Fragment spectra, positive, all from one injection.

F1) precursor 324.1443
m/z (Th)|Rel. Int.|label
324.146|999|C16H22NO6+ precursor
306.135|485|C16H20NO5+ (loss of H2O)
306.098|298|
307.127|294|
292.119|251|C15H18NO5+ (loss of CH4O)
124.112|229|C8H14N+
246.112|221|
232.097|197|
278.103|169|C14H16NO5+ (loss of C2H6O)
288.124|167|C16H18NO4+ (loss of 2 H2O)
260.092|158|C14H14NO4+ (loss of C2H8O2)
264.122|148|
306.172|143|
218.082|137|C12H12NO3+
278.140|136|C15H20NO4+ (loss of CH2O2)
274.107|133|C15H16NO4+ (loss of CH6O2)
260.130|131|C15H18NO3+ (loss of CH2O2 + H2O)
218.117|129|
246.075|106|
292.081|101|
288.088|100|
111.045|95|C6H7O2+
279.137|91|
289.110|90|
204.101|90|
190.086|85|
250.109|83|C13H16NO4+ (loss of C3H6O2)
202.085|81|
85.029|81|C4H5O2+
109.065|80|C7H9O+
262.106|79|
138.092|79|C8H12NO+
264.088|78|C13H14NO5+ (loss of C3H8O)
119.086|77|C9H11+
124.076|77|C7H10NO+
190.123|76|C12H16NO+
Result: C16H22NO6+; most likely C16H21NO6 as [M+H]+. No structure assigned. Estimated probability 0.79. RT = 212 s

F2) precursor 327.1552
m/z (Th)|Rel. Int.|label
327.158|999|C15H23N2O6+ precursor
309.107|259|
309.144|238|C15H21N2O5+ (loss of H2O)
310.130|174|C15H20NO6+ (loss of NH3)
281.112|134|
310.093|127|
180.102|105|C10H14NO2+
189.091|102|C12H13O2+
292.083|97|
291.094|93|
292.121|88|
220.097|85|C12H14NO3+
263.099|80|
264.088|77|C13H14NO5+ (loss of C2H9NO)
217.087|75|C13H13O3+
267.098|73|C12H15N2O5+ (loss of C3H8O)
124.076|72|C7H10NO+
291.133|68|
159.081|66|C11H11O+
282.135|63|C14H20NO5+ (loss of CH3NO)
206.082|63|C11H12NO3+
147.081|61|C10H11O+
264.124|61|C14H18NO4+ (loss of CH5NO2)
111.045|60|C6H7O2+
192.102|59|C11H14NO2+
175.076|57|C11H11O2+
281.152|57|C14H21N2O4+ (loss of CH2O2)
249.086|56|
203.071|55|C12H11O3+
266.103|54|C13H16NO5+ (loss of C2H7NO)
245.081|54|C14H13O4+ (loss of CH10N2O2)
135.081|53|C9H11O+
246.114|52|C14H16NO3+ (loss of CH7NO3)
218.081|52|C12H12NO3+
201.091|50|
149.060|50|C9H9O2+
Result: Tentative composition C15H23N2O6+. Estimated probability 0.72. RT = 134 s

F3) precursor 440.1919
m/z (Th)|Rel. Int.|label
405.118|999|
405.157|817|C21H25O8+ (loss of H2O + NH3)
423.130|726|
387.145|669|C21H23O7+ (loss of 2 H2O + NH3)
359.150|600|C20H23O6+ (loss of CH7NO3)
359.113|589|C19H19O7+ (loss of C2H11NO2)
377.118|481|
423.182|445|
341.139|436|C20H21O5+ (loss of CH9NO4)
387.106|409|
313.144|375|C19H21O4+
377.167|361|
313.107|307|C18H17O5+
331.119|300|C18H19O6+
345.097|293|C18H17O7+ (loss of C3H13NO2)
227.107|281|C15H15O2+
369.135|270|C21H21O6+ (loss of H9NO3)
299.128|260|C18H19O4+
239.107|255|C16H15O2+
285.112|254|
253.122|252|
327.123|251|C19H19O5+
373.088|246|
422.134|244|
391.098|237|
376.138|234|
213.092|233|C14H13O2+
345.136|229|C19H21O6+ (loss of C2H9NO3)
255.103|222|
341.101|217|
295.133|215|C19H19O3+
269.118|215|
211.112|211|C15H15O+
391.151|211|
267.137|209|
241.122|207|C16H17O2+
Result: Ion formula C21H30NO9+; adduct and structure open. Estimated probability 0.99. RT = 243 s

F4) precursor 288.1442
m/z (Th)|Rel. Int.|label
270.133|999|
88.076|993|C4H10NO+
102.092|897|C5H12NO+
244.145|418|
253.107|411|
235.096|354|
271.118|320|C13H19O6+ (loss of NH3)
183.066|311|C9H11O4+
98.061|292|C5H8NO+
126.056|287|C6H8NO2+
253.071|279|
151.040|257|C8H7O3+
139.039|254|C7H7O3+
179.071|246|C10H11O3+
225.076|241|C11H13O5+ (loss of C2H9NO)
112.076|230|C6H10NO+
224.092|225|C11H14NO4+ (loss of C2H8O2)
238.108|221|C12H16NO4+ (loss of CH6O2)
110.061|219|C6H8NO+
271.081|213|
228.087|212|C10H14NO5+ (loss of C3H8O)
95.050|208|C6H7O+
193.086|206|C11H13O3+ (loss of C2H9NO3)
207.102|202|C12H15O3+ (loss of CH7NO3)
182.082|186|C9H12NO3+
163.076|183|C10H11O2+
207.066|180|C11H11O4+ (loss of C2H11NO2)
167.035|178|
196.097|177|C10H14NO3+ (loss of C3H8O3)
161.097|176|C11H13O+
256.118|174|C12H18NO5+ (loss of CH4O)
139.076|169|C8H11O2+
138.055|162|C7H8NO2+
137.060|161|C8H9O2+
168.066|157|C8H10NO3+
165.092|156|C10H13O2+
Result: Ion formula C13H22NO6+; adduct and structure open. Estimated probability 0.99. RT = 150 s

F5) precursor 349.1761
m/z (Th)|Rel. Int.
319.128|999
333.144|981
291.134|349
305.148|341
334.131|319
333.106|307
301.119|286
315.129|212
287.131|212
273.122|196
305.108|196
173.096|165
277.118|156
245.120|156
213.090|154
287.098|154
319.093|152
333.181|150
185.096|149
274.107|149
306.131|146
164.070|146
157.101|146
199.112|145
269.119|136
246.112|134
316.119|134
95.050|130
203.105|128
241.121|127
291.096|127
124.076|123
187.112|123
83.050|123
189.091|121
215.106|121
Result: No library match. Formula: undetermined. Low-mass fragments fit 124.076 C7H10NO+, 95.050 C6H7O+, 83.050 C5H7O+. RT = 208 s

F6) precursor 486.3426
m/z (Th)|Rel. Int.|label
117.055|999|C5H9O3+
121.065|194|C8H9O+
85.102|107|C6H13+
165.092|94|C10H13O2+
95.086|92|C7H11+
161.082|84|C7H13O4+
247.207|82|C17H27O+
105.071|81|C8H9+
149.096|80|C10H13O+
291.233|80|C19H31O2+
119.086|78|C9H11+
133.102|73|C10H13+
121.102|67|C9H13+
157.101|66|C12H13+
107.086|66|C8H11+
109.102|65|C8H13+
173.097|60|C12H13O+
135.080|58|C9H11O+
81.071|58|C6H9+
145.101|57|C11H13+
87.045|55|C4H7O2+
147.081|55|C10H11O+
135.118|55|C10H15+
123.117|52|C9H15+
209.117|50|
171.118|47|C13H15+
163.112|45|C11H15O+
95.050|42|C6H7O+
203.108|40|
382.776|39|
93.070|38|
97.102|37|
323.204|37|
173.132|37|
185.132|36|
89.060|35|
Result: Tentatively CCCCCCCCCc1ccc(OCCOCCOCCOCCOCC(=O)OC)cc1 or a related isomer (C26H44O7, [M+NH4]+). Estimated probability 0.51. RT = 655 s

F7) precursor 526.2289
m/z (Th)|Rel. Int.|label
373.176|999|C17H27NO8+•
491.183|560|
459.158|460|
431.169|432|
399.141|378|
494.234|340|
109.065|335|C7H9O+
413.153|327|
135.080|314|C9H11O+
163.076|301|C10H11O2+
353.137|295|
371.150|281|
417.152|279|
119.086|277|C9H11+
339.123|273|
239.109|270|C16H15O2+
151.076|268|C9H11O2+
229.122|249|
297.112|245|
283.134|243|C18H19O3+
145.101|242|C11H13+
123.081|241|C8H11O+
177.092|240|C11H13O2+
311.129|240|
325.144|234|
95.050|233|C6H7O+
155.070|229|C8H11O3+
167.070|227|C9H11O3+
107.086|227|C8H11+
105.070|226|C8H9+
463.197|226|C24H31O9+ (loss of CH5NO2)
265.126|224|
413.207|221|C20H31NO8+•
473.231|221|
385.164|220|
139.076|220|C8H11O2+
Result: Tentative composition C25H36NO11+. This scan alone may not settle the call. Estimated probability 0.86. RT = 427 s

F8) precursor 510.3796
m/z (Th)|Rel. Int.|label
510.380|999|C29H52NO6+ precursor
492.369|309|C29H50NO5+ (loss of H2O)
151.076|167|C9H11O2+
461.218|155|
121.101|125|C9H13+
475.225|122|
133.101|122|C10H13+
107.086|119|C8H11+
81.070|114|C6H9+
123.081|113|C8H11O+
119.086|109|C9H11+
93.070|103|C7H9+
177.092|103|C11H13O2+
161.096|98|C11H13O+
109.101|98|C8H13+
95.086|98|C7H11+
383.184|97|
121.065|96|C8H9O+
196.134|95|C11H18NO2+
159.117|94|C12H15+
145.101|94|C11H13+
109.065|92|C7H9O+
157.102|88|C12H13+
95.050|84|C6H7O+
171.117|84|C13H15+
401.196|80|
323.164|79|
443.205|79|
104.107|78|C5H14NO+
83.050|78|C5H7O+
147.081|76|C10H11O+
105.071|75|C8H9+
255.139|74|C17H19O2+
341.175|73|
429.193|70|
415.212|69|
Result: Tentative composition C29H52NO6+. Estimated probability 0.80. RT = 588 s

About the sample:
Source given for the study: environmental samples
Instrument: Q Exactive
Study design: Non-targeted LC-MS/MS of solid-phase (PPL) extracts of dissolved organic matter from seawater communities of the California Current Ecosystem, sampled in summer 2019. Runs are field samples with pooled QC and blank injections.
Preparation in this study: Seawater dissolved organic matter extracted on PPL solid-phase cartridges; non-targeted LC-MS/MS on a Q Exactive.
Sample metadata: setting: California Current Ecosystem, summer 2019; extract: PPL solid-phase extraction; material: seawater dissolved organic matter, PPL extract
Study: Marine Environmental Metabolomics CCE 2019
